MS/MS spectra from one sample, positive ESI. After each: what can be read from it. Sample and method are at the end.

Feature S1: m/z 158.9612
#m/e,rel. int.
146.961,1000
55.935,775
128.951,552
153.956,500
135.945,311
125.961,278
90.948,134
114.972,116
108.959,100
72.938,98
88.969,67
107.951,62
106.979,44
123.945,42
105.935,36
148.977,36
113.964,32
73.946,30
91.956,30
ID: Likely inorganic or metal-containing ion. Estimated probability 0.80. tR 514 s.

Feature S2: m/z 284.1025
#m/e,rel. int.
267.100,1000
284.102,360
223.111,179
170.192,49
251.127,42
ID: Ion formula probably C15H14N3O3+. This scan alone may not settle the call. tR 518 s.

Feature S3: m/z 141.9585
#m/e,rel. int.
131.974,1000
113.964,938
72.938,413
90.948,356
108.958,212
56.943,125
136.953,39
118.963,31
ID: Likely inorganic or metal-containing ion. Estimated probability 0.80. tR 519 s.

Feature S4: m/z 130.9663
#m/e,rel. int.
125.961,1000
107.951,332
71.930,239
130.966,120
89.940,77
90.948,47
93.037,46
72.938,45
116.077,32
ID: Likely inorganic or metal-containing ion. Estimated probability 0.80. tR 526 s.

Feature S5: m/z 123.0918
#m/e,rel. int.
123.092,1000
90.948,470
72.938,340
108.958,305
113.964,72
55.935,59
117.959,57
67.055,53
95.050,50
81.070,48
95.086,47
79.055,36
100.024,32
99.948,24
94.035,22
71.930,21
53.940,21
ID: Ion formula probably C7H11N2+. The call may need more than this one scan. Much of the strong signal is not assigned to this ion. tR 527 s.

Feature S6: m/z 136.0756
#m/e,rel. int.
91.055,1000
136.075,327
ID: Ion formula C8H10NO+; adduct and structure open. This scan alone may not settle the call. Estimated probability 0.98. tR 533 s.
Annotated peaks: m/z 91.055 C7H7+ (loss of CH3NO); m/z 136.075 precursor

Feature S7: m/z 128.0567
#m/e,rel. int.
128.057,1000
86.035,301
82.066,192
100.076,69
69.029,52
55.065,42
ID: Likely Ammeline, Nc1nc(N)nc(O)n1 (C3H5N5O, [M+H]+). tR 538 s.

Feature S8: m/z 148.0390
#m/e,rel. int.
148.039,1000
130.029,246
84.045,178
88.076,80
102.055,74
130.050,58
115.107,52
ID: Likely formula C8H5NO2 ([M+H]+, ion C8H6NO2+). tR 539 s.

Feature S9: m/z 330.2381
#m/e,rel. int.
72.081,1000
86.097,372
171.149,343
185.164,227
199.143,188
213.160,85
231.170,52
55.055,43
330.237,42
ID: Tentatively Val-Val-Ile, CCC(C)C(NC(=O)C(NC(=O)C(N)C(C)C)C(C)C)C(=O)O or a related isomer (C16H31N3O4, [M+H]+). Class: Polypeptides. Estimated probability 0.53. tR 545 s.
Ranked candidates for C16H31N3O4 [M+H]+: Val-Val-Ile, CCC(C)C(NC(=O)C(NC(=O)C(N)C(C)C)C(C)C)C(=O)O, p=0.21; Val-Ile-Val, CCC(C)C(NC(=O)C(N)C(C)C)C(=O)NC(C(=O)O)C(C)C, p=0.13; not listed, p=0.66
Annotated peaks: m/z 55.055 C4H7+; m/z 72.081 C4H10N+; m/z 86.097 C5H12N+; m/z 171.149 C9H19N2O+ (loss of C7H13NO3); m/z 185.164 C10H21N2O+ (loss of C6H11NO3); m/z 213.160 C11H21N2O2+ (loss of C5H11NO2); m/z 231.170 C11H23N2O3+ (loss of C5H9NO); m/z 330.237 precursor

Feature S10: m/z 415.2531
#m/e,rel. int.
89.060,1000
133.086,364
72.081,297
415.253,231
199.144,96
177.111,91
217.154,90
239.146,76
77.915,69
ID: Likely Nonaethylene glycol, OCCOCCOCCOCCOCCOCCOCCOCCOCCO (C18H38O10, [M+H]+). Estimated probability 0.71. tR 546 s.
Ranked candidates for C18H38O10 [M+H]+: Nonaethylene glycol, OCCOCCOCCOCCOCCOCCOCCOCCOCCO, p=0.71; not listed, p=0.29
Annotated peaks: m/z 89.060 C4H9O2+; m/z 133.086 C6H13O3+; m/z 415.253 precursor

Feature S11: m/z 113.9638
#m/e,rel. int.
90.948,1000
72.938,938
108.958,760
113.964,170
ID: Reads as iron adduct ion (FeC2H4NO+). Estimated probability 0.97. tR 547 s.

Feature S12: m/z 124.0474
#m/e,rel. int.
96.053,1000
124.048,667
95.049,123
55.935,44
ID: Losses from the precursor: CO to 96.053. tR 550 s.

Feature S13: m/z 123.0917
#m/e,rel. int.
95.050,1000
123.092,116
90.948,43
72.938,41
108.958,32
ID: Ion formula probably C7H11N2+. The call may need more than this one scan. Much of the strong signal is not assigned to this ion. tR 550 s.

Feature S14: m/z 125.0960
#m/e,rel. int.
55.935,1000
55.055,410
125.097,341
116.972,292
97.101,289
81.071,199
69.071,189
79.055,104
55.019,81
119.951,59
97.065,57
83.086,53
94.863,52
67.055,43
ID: Ion formula C8H13O+; adduct and structure open. tR 551 s.

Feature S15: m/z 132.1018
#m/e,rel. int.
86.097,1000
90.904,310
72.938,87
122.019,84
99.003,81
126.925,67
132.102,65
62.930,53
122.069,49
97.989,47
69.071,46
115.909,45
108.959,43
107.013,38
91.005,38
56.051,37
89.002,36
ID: Tentatively Leucine, CC(C)CC(N)C(=O)O or a related isomer (C6H13NO2, [M+H]+). Class: Carboxylic acids and derivatives. Estimated probability 0.55. tR 551 s.
Ranked candidates for C6H13NO2 [M+H]+: Leucine, CC(C)CC(N)C(=O)O, p=0.55; Isoleucine, CCC(C)C(N)C(=O)O, p=0.10; not listed, p=0.35
Annotated peaks: m/z 69.071 C5H9+ (loss of CH5NO2); m/z 86.097 C5H12N+ (loss of CH2O2); m/z 132.102 precursor

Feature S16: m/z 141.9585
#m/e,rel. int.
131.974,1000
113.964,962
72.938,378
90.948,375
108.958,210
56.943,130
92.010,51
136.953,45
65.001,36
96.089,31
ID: Likely inorganic or metal-containing ion. Estimated probability 0.80. tR 554 s.

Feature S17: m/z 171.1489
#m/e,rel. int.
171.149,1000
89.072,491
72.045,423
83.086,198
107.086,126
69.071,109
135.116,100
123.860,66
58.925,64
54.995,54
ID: Tentatively 3-Cyclohexyl-1,1-dimethylurea, CN(C)C(=O)NC1CCCCC1 or a related isomer (C9H18N2O, [M+H]+). Estimated probability 0.55. tR 561 s.
Ranked candidates for C9H18N2O [M+H]+: 3-Cyclohexyl-1,1-dimethylurea, CN(C)C(=O)NC1CCCCC1, p=0.32; not listed, p=0.68
Annotated peaks: m/z 69.071 C5H9+ (loss of C4H10N2O); m/z 72.045 C3H6NO+ (loss of C6H13N); m/z 83.086 C6H11+ (loss of C3H8N2O); m/z 89.072 C3H9N2O+ (loss of C6H10); m/z 107.086 C8H11+ (loss of CH8N2O); m/z 171.149 precursor

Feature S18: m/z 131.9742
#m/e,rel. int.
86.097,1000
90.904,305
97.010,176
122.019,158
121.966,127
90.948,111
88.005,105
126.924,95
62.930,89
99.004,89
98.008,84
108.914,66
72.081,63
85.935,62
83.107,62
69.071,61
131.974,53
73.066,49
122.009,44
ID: Not annotated. tR 563 s.

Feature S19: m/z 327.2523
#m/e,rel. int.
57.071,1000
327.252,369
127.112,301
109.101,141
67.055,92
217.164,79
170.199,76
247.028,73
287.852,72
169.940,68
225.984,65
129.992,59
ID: Ion formula probably C19H35O4+. tR 565 s.
Annotated peaks: m/z 57.071 C4H9+; m/z 67.055 C5H7+; m/z 109.101 C8H13+; m/z 127.112 C8H15O+; m/z 327.252 precursor

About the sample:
MS platform: Q Exactive
Study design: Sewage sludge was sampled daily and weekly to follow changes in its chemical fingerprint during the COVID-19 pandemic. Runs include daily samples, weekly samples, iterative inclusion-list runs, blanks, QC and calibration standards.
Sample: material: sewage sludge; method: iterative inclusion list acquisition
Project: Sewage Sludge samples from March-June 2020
